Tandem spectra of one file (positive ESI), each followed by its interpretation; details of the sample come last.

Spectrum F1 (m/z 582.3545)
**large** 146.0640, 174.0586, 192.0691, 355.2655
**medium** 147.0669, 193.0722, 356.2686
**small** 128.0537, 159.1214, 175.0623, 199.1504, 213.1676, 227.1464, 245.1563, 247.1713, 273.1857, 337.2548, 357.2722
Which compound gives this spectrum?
Tentative composition C30H50N3O6S+. What was isolated is the M+2 isotope of that ion. RT 6.3 min.

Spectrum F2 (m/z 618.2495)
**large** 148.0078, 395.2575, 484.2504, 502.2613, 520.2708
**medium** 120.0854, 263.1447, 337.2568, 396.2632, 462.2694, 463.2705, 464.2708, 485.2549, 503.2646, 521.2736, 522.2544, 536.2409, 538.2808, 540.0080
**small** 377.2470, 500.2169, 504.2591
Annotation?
Tentative composition C26H46NNaO10PS+. RT 4.2 min.
Structure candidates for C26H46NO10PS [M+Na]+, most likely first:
- CC(CCC(=O)NCCS(=O)(=O)O)C1CCC2C3C(O)CC4CC(OP(=O)(O)O)CCC4(C)C3CC(O)C12C, p=16%
- none of these, p=84%
Fragment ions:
- 120.0854 = C5H14NS+
- 148.0078 = C4H6NO3S+

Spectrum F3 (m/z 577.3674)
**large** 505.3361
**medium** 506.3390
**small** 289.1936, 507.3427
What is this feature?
Tentative formulas, best first: C33H54O6P+, score 0.30. RT 5.5 min.

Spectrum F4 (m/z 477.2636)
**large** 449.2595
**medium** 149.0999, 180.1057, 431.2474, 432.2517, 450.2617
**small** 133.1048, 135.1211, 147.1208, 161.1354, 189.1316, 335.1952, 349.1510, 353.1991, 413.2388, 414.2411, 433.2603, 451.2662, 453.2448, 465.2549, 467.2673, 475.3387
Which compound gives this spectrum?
Tentative composition C25H42KO6+. This ion alone may not settle the call. Much of the strong signal is not assigned to this ion. RT 5.6 min.

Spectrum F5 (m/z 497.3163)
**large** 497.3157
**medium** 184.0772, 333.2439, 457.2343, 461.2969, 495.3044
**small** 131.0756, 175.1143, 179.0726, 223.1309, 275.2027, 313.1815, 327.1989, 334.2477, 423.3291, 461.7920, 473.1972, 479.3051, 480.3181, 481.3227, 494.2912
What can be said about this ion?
Precursor loses H2O to 479.3051, 2 H2O to 461.2969. RT 6.4 min.

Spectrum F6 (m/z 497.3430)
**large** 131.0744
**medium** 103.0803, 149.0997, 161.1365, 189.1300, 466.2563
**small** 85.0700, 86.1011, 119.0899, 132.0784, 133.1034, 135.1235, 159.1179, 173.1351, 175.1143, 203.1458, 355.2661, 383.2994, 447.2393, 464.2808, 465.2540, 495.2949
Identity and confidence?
Tentative formulas, best first: C27H49N2O4S+, score 0.18. RT 5.3 min.

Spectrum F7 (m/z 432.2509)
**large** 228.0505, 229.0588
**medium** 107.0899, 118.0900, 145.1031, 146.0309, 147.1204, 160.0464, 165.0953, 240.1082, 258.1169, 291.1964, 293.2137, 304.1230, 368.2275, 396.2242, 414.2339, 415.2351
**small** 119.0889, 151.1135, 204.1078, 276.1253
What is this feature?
Not annotated. RT 4.7 min.

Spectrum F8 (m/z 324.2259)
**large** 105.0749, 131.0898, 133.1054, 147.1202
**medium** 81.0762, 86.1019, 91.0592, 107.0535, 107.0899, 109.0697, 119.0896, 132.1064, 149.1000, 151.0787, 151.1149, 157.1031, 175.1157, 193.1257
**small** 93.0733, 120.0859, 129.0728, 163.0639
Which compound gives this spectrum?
No annotation. RT 4.0 min.

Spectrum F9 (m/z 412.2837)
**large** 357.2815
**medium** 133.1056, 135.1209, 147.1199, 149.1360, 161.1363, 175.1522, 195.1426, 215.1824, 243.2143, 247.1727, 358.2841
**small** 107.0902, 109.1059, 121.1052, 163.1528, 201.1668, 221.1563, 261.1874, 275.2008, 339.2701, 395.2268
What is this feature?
Tentative composition C26H38NO3+. This spectrum alone may not be enough to confirm it. RT 6.2 min.
Fragment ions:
- 201.1668 = C15H21+
- 215.1824 = C16H23+
- 221.1563 = C14H21O2+
- 243.2143 = C18H27+
- 247.1727 = C16H23O2+
- 261.1874 = C17H25O2+
- 275.2008 = C18H27O2+
- 339.2701 = C24H35O+
- 357.2815 = C24H37O2+

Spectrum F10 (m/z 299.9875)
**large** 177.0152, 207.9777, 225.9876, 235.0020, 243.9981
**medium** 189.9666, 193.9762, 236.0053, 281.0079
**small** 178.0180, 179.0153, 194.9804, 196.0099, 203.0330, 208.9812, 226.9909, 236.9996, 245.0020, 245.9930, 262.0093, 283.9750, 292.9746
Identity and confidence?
Likely metal adduct ion. RT 4.0 min.

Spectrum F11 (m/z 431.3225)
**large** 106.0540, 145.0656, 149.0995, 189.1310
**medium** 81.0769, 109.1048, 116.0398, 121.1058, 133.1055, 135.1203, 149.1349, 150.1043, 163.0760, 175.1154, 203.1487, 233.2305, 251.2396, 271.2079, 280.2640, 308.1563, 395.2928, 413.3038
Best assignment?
No annotation. RT 6.7 min.

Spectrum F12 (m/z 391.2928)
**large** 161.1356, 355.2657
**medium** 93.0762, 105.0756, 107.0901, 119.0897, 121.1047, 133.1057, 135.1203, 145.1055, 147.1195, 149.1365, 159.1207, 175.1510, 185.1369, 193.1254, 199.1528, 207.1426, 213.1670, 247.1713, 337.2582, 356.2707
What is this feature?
Unknown. RT 5.5 min.

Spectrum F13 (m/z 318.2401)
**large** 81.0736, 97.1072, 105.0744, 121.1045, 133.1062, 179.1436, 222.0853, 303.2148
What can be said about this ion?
Tentative composition C18H33NNaO2+. This ion alone may not settle the call. RT 6.8 min.

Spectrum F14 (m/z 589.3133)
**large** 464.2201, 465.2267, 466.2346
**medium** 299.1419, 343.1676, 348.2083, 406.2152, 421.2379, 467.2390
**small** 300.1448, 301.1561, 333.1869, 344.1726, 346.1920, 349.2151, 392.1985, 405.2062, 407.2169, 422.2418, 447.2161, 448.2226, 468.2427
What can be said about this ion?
Tentative formulas, best first: C31H45N2O9+, score 0.12. RT 4.9 min.

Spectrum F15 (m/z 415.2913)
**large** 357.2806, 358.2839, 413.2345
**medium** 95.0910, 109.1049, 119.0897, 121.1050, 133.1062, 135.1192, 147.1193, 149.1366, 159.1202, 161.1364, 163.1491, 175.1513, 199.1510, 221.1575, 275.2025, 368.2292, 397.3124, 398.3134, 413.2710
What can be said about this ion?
No confident match or formula. RT 6.3 min.

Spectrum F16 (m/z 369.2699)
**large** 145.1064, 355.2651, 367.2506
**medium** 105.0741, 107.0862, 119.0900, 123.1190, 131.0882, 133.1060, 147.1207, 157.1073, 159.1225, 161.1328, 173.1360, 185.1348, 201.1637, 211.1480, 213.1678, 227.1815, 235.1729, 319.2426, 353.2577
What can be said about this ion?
No confident match or formula. RT 5.6 min.

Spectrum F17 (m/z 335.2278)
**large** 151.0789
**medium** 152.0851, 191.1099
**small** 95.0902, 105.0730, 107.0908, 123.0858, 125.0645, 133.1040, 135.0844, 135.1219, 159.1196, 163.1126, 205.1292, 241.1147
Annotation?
Tentative formulas, best first: C17H35O4S+, score 0.11. RT 6.1 min.

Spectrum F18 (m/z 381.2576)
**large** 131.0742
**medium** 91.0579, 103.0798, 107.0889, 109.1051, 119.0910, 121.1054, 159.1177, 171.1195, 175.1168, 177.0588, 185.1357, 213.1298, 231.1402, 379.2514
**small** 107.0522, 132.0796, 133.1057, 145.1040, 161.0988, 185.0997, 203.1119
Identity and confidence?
Tentative formulas, best first: C21H37N2O2S+, score 0.10. RT 4.5 min.

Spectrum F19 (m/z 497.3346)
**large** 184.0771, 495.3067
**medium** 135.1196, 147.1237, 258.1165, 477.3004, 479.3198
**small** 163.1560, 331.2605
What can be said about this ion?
Unassigned. RT 7.0 min.

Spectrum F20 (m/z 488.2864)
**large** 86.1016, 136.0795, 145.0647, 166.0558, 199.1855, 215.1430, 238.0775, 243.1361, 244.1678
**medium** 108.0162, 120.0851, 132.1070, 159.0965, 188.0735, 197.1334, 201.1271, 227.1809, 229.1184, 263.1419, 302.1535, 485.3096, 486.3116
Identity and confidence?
Unknown. RT 4.0 min.

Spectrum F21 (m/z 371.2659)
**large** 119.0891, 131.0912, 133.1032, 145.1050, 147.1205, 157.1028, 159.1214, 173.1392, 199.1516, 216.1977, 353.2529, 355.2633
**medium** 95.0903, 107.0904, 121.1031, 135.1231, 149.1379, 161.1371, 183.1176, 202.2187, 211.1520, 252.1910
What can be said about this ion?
Unknown. RT 4.8 min.

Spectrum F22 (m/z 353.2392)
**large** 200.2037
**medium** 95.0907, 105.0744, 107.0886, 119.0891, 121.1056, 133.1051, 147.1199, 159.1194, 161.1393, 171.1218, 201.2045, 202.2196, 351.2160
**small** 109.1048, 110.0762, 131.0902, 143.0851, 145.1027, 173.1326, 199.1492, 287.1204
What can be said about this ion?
Unassigned. RT 5.0 min.

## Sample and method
Organism or sample type: Mus musculus
MS platform: impact
Extract: 50% methanol
Infection phase: post
Treatment: uninfected control
Latitude and longitude as deposited: 32.84 N, 117.26 W
Material: feces
Method: LC-MS C18 positive ESI, maXis Impact
Health: healthy
Time: day 90 post-infection
Tags: Chagas, fecal, Trypanosoma cruzi
